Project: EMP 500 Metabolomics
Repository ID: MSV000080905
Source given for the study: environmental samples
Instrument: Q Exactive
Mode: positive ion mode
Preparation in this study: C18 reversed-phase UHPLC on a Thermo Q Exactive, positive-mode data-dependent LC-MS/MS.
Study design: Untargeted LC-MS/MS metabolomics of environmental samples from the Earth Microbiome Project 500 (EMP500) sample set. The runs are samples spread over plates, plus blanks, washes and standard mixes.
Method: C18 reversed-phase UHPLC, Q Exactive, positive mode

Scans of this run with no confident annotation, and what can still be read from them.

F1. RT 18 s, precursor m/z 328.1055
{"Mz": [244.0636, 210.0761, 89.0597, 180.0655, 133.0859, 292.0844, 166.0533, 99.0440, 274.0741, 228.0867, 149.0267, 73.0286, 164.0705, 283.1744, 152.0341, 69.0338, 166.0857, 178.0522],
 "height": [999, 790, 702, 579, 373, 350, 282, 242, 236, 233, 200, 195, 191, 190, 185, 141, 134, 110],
 "annotation": ["C10H14NO4S+ (CH8O4 lost)", "C10H12NO4+", "C4H9O2+", "C9H10NO3+", "C6H13O3+", "C11H18NO6S+ (2 H2O lost)", "C5H12NO3S+", "C5H7O2+", "C11H16NO5S+ (3 H2O lost)", "C10H14NO5+", "C5H9O3S+", "C3H5O2+", "C9H10NO2+", "", "C7H6NO3+", "C4H5O+", "C9H12NO2+", ""]}
Interpretation: C11H22NO8S+; most likely C11H21NO8S as [M+H]+. No structure assigned. Likely class: Carboxylic acids and derivatives.
Chance of each structure for C11H21NO8S [M+H]+: 13% CS(=O)CCC(NCC(=O)C(O)C(O)C(O)CO)C(=O)O (in silico); 87% other

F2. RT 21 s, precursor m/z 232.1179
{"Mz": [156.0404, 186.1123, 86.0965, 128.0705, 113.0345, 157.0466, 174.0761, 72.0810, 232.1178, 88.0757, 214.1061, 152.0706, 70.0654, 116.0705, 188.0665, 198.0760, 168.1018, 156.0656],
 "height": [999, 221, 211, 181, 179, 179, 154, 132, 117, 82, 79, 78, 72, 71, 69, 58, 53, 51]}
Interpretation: C10H18NO5+; most likely C10H17NO5 as [M+H]+. No structure assigned.

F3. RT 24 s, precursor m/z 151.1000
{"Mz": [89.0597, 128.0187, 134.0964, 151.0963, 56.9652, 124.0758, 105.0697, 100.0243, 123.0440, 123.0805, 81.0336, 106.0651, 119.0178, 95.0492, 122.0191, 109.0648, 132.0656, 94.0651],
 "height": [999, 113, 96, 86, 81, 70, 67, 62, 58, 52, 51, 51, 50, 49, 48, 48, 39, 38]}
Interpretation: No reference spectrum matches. No formula scored well. By mass alone: 134.0964 C9H12N+, 124.0758 C7H10NO+, 123.0805 C8H11O+, 106.0651 C7H8N+, 105.0697 C8H9+, 81.0336 C5H5O+.

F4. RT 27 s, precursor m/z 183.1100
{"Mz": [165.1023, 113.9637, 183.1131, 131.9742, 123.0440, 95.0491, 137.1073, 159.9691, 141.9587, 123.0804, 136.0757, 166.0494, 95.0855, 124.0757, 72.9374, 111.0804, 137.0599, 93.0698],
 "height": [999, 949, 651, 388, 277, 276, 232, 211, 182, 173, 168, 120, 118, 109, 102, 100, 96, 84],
 "annotation": ["C9H13N2O+ (H2O lost)", "", "C9H15N2O2+ precursor", "", "C7H7O2+ (C2H8N2 lost)", "C6H7O+ (C3H8N2O lost)", "C8H13N2+ (CH2O2 lost)", "", "", "C8H11O+ (CH4N2O lost)", "C8H10NO+ (CH5NO lost)", "", "C7H11+ (C2H4N2O2 lost)", "C7H10NO+ (C2H5NO lost)", "", "C7H11O+ (C2H4N2O lost)", "C8H9O2+ (CH6N2 lost)", "C7H9+ (C2H6N2O2 lost)"]}
Interpretation: C9H15N2O2+; most likely C9H14N2O2 as [M+H]+. No structure assigned.

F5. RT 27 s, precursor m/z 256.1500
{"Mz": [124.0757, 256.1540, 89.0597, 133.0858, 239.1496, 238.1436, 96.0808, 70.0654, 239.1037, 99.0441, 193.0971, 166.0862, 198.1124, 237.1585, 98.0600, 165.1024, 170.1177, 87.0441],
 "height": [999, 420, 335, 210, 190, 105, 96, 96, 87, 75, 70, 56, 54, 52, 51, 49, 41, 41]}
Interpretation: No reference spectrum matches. No formula scored well. By mass alone: 89.0597 C4H9O2+, 70.0654 C4H8N+.

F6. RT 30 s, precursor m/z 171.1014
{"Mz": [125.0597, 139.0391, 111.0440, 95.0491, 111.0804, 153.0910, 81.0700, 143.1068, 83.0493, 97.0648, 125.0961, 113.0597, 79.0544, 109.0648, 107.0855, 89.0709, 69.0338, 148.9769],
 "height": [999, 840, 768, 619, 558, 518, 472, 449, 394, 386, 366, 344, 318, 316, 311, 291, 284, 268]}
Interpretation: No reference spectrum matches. No formula scored well. Neutral losses: H2O to 153.0910, CO to 143.1068, C2H6O to 125.0597, C2H4O2 to 111.0804. By mass alone: 143.1068 C8H15O2+, 125.0961 C8H13O+, 125.0597 C7H9O2+, 113.0597 C6H9O2+, 111.0804 C7H11O+, 111.0440 C6H7O2+, 109.0648 C7H9O+, 107.0855 C8H11+, 97.0648 C6H9O+, 95.0491 C6H7O+, 83.0493 C5H7O+, 81.0700 C6H9+, 79.0544 C6H7+, 69.0338 C4H5O+.

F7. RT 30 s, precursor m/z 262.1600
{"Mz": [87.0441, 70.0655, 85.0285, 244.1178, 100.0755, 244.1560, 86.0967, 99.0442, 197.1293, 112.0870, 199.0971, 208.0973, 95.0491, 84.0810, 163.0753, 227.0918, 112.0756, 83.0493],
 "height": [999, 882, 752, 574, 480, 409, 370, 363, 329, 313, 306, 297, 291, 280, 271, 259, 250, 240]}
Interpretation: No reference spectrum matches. No formula scored well. By mass alone: 99.0442 C5H7O2+, 87.0441 C4H7O2+, 86.0967 C5H12N+, 85.0285 C4H5O2+, 84.0810 C5H10N+, 83.0493 C5H7O+, 70.0655 C4H8N+.

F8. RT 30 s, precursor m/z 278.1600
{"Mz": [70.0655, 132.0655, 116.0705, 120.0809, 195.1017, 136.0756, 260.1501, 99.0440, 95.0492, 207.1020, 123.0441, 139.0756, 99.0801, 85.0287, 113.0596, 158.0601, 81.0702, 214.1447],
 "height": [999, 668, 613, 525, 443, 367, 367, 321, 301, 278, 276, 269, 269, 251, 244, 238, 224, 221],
 "annotation": ["C4H8N+", "C5H10NO3+", "C5H10NO2+", "C8H10N+", "C11H15O3+ (CH9NO3 lost)", "C8H10NO+", "C12H22NO5+ (H2O lost)", "C5H7O2+", "C6H7O+", "C12H15O3+ (H9NO3 lost)", "C7H7O2+", "C8H11O2+", "C6H11O+", "C4H5O2+", "C6H9O2+", "", "C6H9+", "C11H20NO3+ (CH2O2 + H2O lost)"]}
Interpretation: Tentative composition C12H24NO6+.
